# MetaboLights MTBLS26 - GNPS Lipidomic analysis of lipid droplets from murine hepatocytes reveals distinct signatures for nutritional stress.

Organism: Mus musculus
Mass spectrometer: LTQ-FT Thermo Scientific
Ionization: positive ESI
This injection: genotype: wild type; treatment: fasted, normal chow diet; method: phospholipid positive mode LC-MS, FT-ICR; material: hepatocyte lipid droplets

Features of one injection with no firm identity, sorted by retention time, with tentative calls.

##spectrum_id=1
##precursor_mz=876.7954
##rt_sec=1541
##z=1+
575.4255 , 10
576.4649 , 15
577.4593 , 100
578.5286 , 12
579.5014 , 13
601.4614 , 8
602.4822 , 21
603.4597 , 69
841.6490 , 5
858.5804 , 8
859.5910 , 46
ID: Ion formula probably C55H106NO6+. This scan alone may not settle the call. Much of the strong signal is not assigned to this ion.

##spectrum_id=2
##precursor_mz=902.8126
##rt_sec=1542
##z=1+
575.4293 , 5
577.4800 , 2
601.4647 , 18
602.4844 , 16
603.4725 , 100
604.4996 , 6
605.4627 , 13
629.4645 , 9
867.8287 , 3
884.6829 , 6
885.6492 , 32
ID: Ion formula probably C57H108NO6+. This scan alone may not settle the call. Much of the strong signal is not assigned to this ion.

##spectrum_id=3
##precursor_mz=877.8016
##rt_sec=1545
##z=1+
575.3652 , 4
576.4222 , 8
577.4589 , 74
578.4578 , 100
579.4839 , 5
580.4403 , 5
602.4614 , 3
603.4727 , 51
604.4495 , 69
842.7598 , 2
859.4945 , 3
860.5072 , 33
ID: Ion formula probably C55H106NO6+. What was isolated is the M+1 isotope of that ion.

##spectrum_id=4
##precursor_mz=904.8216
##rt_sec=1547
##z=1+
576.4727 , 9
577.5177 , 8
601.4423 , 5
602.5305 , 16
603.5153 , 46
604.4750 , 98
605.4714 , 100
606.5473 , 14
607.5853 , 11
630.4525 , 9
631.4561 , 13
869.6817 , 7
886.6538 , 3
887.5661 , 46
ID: Ion formula probably C57H108NO6+. What was isolated is the M+2 isotope of that ion.

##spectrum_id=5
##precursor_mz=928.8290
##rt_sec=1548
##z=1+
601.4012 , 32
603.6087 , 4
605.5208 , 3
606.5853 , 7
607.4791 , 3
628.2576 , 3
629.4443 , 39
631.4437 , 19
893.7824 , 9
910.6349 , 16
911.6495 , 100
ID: Ion formula probably C59H110NO6+. This scan alone may not settle the call. Much of the strong signal is not assigned to this ion.

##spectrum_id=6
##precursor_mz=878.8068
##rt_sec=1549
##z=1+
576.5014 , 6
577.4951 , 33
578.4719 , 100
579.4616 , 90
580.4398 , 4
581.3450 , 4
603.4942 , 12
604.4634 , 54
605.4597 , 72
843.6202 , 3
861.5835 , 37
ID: Ion formula probably C55H106NO6+. What was isolated is the M+2 isotope of that ion.

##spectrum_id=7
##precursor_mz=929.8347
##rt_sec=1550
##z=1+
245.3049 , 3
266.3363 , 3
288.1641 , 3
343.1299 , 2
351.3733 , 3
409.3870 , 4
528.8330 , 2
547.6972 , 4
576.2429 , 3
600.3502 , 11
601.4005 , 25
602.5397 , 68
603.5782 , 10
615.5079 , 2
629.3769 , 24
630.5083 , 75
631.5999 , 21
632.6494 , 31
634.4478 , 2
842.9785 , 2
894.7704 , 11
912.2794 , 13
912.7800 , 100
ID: Ion formula probably C59H110NO6+. What was isolated is the M+1 isotope of that ion.

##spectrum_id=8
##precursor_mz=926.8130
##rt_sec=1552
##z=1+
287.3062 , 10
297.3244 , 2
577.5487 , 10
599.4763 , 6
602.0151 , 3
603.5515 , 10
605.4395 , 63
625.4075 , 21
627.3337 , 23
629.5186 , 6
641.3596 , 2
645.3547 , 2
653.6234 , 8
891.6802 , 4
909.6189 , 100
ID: Ion formula probably C57H109NNaO6+. Another ion of the same compound would help confirm this. Much of the strong signal is not assigned to this ion.

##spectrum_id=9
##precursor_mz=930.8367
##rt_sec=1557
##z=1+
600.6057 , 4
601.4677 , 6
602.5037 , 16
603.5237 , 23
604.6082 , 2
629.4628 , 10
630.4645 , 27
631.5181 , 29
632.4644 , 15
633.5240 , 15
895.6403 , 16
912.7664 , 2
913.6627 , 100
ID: Ion formula probably C59H110NO6+. What was isolated is the M+2 isotope of that ion.

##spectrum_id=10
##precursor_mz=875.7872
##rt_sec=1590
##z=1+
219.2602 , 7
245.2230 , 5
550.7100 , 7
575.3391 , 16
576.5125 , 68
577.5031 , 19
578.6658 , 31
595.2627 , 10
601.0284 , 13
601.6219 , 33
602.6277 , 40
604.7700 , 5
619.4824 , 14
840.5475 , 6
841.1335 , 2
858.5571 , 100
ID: Ion formula probably C55H104NO6+. What was isolated is the M+1 isotope of that ion.

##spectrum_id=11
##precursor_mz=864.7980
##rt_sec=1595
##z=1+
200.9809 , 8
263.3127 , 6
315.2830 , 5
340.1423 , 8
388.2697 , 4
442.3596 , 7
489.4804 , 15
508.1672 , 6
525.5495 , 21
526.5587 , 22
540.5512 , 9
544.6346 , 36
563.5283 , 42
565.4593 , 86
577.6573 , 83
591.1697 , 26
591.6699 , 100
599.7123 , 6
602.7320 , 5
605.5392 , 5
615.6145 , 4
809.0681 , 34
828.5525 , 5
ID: Ion formula probably C54H106NO6+. This scan alone may not settle the call.
Annotated peaks: 526.5587 C34H72NO2+

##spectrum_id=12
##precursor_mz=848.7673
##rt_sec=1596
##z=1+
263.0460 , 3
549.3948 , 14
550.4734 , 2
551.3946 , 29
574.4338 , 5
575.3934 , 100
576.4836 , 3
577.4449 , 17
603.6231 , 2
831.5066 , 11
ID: Ion formula probably C53H102NO6+. Much of the strong signal is not assigned to this ion.

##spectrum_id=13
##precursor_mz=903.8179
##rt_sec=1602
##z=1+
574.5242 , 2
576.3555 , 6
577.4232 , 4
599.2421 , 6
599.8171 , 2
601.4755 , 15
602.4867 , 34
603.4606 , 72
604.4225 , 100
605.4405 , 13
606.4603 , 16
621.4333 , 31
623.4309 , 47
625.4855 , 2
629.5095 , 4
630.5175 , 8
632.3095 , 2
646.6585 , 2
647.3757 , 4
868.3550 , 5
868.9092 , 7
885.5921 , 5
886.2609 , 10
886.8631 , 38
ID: Ion formula probably C57H108NO6+. What was isolated is the M+1 isotope of that ion.

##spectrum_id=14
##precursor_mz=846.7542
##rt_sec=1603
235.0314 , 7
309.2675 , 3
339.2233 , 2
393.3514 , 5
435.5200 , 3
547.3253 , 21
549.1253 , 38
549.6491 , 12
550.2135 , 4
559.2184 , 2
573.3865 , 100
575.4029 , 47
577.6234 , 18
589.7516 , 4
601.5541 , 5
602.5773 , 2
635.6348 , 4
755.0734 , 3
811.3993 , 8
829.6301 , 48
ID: Ion formula probably C53H100NO6+. This scan alone may not settle the call. Much of the strong signal is not assigned to this ion.

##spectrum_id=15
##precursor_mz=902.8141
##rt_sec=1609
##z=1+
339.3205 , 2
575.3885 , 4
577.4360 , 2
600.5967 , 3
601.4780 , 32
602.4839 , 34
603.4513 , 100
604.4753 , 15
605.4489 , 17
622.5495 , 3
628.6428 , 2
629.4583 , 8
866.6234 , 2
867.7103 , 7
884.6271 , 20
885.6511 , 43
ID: Ion formula probably C57H108NO6+. Much of the strong signal is not assigned to this ion.

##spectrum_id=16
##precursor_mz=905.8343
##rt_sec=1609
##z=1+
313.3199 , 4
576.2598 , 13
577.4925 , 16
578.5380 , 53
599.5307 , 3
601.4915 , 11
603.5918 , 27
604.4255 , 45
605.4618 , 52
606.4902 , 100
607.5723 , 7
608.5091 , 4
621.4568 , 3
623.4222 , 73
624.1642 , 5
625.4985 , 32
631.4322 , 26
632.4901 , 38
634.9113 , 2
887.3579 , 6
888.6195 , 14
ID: Ion formula probably C57H110NO6+. What was isolated is the M+1 isotope of that ion.

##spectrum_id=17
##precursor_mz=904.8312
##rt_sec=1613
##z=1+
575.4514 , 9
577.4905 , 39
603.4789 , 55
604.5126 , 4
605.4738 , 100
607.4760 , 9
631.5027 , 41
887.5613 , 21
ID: Ion formula C57H110NO6+; adduct and structure open. This scan alone may not settle the call. Much of the strong signal is not assigned to this ion.

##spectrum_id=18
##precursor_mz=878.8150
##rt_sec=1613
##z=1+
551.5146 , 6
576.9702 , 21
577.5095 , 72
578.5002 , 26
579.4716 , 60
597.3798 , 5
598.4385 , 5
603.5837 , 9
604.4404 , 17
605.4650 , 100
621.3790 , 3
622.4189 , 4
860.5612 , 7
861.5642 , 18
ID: Ion formula probably C55H108NO6+. This scan alone may not settle the call. Much of the strong signal is not assigned to this ion.

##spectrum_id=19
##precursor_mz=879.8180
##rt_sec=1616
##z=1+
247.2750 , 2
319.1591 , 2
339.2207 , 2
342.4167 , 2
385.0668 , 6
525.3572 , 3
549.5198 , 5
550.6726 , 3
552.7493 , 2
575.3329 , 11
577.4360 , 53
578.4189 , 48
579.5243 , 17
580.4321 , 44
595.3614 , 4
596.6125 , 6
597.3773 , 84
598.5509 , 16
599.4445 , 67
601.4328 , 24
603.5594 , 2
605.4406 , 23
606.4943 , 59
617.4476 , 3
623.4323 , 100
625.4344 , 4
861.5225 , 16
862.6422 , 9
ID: Ion formula probably C55H108NO6+. What was isolated is the M+1 isotope of that ion.
